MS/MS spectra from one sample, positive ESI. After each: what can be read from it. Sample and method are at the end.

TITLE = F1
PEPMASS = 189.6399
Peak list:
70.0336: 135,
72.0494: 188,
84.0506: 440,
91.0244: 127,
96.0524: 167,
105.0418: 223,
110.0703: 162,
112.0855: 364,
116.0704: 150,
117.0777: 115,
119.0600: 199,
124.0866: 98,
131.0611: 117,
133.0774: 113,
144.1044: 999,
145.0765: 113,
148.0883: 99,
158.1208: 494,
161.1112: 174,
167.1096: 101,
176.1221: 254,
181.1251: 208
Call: Not annotated. Retention 2.4 min.

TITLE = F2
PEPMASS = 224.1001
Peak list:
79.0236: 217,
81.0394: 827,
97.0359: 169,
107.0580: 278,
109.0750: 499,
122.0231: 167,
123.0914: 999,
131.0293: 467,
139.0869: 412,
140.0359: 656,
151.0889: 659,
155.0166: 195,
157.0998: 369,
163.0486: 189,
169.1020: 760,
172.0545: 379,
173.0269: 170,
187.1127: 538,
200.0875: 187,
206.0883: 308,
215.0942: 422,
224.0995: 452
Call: Precursor loses H2O to 206.0883. Fragments with one fitting formula: 139.0869 C7H11N2O+, 123.0914 C7H11N2+. Retention 2.1 min.

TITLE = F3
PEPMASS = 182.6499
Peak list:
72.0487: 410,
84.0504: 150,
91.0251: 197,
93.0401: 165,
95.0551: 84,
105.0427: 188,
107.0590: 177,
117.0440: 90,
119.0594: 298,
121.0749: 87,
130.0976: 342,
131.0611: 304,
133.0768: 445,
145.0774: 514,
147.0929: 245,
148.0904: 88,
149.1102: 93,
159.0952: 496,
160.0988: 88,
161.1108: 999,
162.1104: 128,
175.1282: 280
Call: Not annotated. Retention 0.7 min.

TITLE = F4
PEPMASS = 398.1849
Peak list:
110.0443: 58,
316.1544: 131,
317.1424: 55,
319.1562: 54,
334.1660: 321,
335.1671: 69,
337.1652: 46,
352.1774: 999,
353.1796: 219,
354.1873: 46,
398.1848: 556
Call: Precursor loses CH2O2 to 352.1774. Retention 2.4 min.

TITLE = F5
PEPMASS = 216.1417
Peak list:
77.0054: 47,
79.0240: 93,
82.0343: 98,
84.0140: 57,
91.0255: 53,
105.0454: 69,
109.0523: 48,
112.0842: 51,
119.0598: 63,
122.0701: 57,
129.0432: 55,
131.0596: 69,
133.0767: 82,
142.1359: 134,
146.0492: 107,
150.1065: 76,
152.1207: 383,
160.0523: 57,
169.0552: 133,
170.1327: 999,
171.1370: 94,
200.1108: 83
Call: Not annotated. Retention 1.8 min.

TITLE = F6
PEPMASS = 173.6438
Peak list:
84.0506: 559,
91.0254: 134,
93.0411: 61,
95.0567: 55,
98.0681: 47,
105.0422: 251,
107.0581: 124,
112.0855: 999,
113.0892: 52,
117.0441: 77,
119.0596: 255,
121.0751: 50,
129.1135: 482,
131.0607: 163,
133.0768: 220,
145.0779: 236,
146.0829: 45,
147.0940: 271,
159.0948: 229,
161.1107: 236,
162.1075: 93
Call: Unknown. Retention 0.8 min.

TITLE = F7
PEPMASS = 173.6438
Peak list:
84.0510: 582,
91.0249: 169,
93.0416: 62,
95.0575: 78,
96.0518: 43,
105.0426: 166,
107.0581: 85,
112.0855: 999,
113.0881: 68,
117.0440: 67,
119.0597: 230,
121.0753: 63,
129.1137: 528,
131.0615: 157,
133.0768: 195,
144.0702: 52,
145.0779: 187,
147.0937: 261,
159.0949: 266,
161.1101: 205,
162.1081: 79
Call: Not annotated. Retention 2.1 min.

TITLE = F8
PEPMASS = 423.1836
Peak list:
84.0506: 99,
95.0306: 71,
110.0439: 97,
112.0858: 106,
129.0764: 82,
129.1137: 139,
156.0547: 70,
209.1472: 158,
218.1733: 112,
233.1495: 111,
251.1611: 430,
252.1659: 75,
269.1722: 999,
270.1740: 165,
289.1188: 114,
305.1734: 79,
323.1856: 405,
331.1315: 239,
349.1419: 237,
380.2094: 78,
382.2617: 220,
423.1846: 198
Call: Fragments with one fitting formula: 156.0547 C9H6N3+. Retention 2.4 min.

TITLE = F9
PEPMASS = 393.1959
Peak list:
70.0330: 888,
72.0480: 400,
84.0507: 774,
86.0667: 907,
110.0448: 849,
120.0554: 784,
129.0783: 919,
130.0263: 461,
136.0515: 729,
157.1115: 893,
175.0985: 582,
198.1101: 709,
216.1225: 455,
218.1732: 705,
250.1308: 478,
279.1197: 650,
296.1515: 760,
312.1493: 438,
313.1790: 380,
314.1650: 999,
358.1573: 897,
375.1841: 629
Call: Precursor loses H2O to 375.1841, H2O + NH3 to 358.1573. Fragments with one fitting formula: 120.0554 C6H6N3+. Retention 2.5 min.

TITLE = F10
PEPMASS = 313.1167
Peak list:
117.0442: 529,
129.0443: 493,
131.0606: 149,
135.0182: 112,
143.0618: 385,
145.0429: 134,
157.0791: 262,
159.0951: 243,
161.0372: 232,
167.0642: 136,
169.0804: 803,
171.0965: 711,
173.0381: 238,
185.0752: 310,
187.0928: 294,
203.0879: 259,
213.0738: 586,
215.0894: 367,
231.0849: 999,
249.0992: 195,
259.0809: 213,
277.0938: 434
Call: Precursor loses 2 H2O to 277.0938, CH2O2 + H2O to 249.0992. Fragments with one fitting formula: 131.0606 C8H7N2+, 129.0443 C8H5N2+, 117.0442 C7H5N2+. Retention 1.6 min.

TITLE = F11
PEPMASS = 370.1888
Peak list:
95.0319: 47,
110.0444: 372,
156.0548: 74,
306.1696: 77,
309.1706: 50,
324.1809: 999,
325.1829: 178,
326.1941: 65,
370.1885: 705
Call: Formula candidates: C18H28NO7+ (score 0.73, explains 54%). If right, neutral C18H27NO7, [M+H]+. Under C18H28NO7+: main product ions: 324.1809 C17H26NO5+, 309.1706 C17H25O5+, 306.1696 C17H24NO4+, 110.0444 C2H8NO4+. Retention 2.3 min.

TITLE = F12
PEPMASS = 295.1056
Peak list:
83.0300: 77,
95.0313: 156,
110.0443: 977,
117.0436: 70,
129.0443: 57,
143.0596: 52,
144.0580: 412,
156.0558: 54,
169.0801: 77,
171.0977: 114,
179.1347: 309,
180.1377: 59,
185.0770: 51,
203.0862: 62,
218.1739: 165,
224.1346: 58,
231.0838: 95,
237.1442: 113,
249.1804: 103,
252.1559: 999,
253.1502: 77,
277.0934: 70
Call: Fragments with one fitting formula: 143.0596 C9H7N2+, 129.0443 C8H5N2+. Retention 1.7 min.

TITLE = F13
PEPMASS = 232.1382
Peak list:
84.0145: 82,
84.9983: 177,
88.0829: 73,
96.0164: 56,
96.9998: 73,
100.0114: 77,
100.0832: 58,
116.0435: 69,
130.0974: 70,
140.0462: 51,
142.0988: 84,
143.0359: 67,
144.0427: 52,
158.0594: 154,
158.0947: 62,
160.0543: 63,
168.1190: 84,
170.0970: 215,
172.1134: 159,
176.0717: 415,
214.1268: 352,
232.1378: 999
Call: Precursor loses H2O to 214.1268. Retention 0.5 min.

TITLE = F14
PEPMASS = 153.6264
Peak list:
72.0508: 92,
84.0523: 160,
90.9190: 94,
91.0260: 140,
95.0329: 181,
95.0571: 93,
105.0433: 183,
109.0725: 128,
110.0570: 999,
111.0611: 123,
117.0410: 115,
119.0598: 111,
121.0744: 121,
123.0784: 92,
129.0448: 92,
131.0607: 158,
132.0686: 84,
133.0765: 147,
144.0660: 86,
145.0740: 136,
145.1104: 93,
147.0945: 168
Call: Unknown. Retention 2.0 min.

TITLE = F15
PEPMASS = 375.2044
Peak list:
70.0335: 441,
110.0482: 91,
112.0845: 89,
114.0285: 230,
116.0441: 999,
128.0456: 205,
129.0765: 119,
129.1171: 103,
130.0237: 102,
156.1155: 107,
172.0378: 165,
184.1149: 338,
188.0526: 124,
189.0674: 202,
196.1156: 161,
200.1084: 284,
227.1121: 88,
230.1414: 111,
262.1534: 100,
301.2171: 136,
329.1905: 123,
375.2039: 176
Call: Unassigned. Retention 1.9 min.

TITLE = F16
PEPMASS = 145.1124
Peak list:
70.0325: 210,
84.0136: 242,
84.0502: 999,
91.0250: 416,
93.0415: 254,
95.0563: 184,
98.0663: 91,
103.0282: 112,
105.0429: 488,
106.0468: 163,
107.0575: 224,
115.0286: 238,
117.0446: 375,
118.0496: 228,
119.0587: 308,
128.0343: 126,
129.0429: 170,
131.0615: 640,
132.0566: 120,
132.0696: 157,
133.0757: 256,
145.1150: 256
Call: No annotation. Retention 0.7 min.

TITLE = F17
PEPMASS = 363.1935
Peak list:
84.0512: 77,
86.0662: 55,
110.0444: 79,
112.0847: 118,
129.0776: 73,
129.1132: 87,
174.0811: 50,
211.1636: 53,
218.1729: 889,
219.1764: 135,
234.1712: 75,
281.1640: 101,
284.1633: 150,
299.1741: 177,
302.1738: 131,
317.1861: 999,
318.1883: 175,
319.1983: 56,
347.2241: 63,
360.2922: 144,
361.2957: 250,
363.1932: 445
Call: Precursor loses CH2O2 to 317.1861. Fragments with one fitting formula: 129.1132 C5H13N4+. Retention 2.5 min.

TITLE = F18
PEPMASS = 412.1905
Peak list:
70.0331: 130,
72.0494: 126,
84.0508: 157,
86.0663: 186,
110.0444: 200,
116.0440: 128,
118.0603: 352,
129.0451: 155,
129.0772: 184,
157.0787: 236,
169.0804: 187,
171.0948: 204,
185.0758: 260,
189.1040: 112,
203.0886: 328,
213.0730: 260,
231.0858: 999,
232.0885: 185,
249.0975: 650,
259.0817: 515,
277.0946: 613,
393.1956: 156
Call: Fragments with one fitting formula: 129.0451 C8H5N2+. Retention 2.5 min.

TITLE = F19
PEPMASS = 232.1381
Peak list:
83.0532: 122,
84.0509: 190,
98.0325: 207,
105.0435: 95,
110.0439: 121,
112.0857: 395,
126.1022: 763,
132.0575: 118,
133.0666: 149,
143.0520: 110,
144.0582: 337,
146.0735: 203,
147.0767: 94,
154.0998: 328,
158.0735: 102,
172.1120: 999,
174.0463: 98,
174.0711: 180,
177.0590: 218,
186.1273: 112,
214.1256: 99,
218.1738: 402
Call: Fragments with one fitting formula: 126.1022 C6H12N3+. Retention 2.4 min.

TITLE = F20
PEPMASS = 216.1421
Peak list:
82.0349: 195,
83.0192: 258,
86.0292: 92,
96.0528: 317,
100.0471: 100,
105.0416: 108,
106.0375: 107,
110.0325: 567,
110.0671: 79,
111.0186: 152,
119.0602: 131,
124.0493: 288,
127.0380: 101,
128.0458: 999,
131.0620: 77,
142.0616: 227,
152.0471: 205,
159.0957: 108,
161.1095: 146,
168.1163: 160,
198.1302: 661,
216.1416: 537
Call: Precursor loses H2O to 198.1302. Retention 1.0 min.

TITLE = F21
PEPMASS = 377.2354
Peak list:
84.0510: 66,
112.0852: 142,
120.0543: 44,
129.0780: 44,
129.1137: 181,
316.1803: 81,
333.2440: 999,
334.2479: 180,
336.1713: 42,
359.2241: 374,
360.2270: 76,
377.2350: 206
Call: Precursor loses H2O to 359.2241, CO2 to 333.2440. Retention 2.5 min.

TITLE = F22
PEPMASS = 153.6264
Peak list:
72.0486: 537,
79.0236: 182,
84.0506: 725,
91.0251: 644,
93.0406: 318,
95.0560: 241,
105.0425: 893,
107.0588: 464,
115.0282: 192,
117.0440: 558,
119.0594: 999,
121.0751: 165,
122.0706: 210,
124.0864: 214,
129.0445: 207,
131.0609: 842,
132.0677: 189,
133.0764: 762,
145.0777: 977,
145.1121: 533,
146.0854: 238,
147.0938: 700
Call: No confident match or formula. Retention 0.8 min.

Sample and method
Source: Cortinarius albogfragrans
MS platform: impact HD
Material: mushroom fruiting body tissue
Extract: methanol
Setting: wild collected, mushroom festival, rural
Project: Mount Pisgah Mushrooms 2019 Samples
Keywords: Mushrooms, Mount Pisgah
Repository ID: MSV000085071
